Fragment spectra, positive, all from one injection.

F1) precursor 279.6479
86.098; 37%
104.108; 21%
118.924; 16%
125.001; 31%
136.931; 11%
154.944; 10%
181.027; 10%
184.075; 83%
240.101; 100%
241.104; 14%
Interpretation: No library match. No formula scored well. Elutes at 8.0 min.

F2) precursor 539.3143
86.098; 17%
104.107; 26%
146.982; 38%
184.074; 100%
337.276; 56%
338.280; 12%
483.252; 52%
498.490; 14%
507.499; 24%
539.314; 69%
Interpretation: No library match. No formula scored well. Elutes at 8.0 min.

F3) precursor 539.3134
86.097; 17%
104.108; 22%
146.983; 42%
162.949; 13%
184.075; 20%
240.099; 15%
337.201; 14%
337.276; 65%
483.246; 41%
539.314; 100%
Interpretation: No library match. No formula scored well. Elutes at 8.0 min.

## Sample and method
Source: Mus musculus
Mass spectrometer: maXis 4G
Material: peripheral blood plasma
Setting: germ-free
Dose: 10x dilution
Extract: methanol
Study: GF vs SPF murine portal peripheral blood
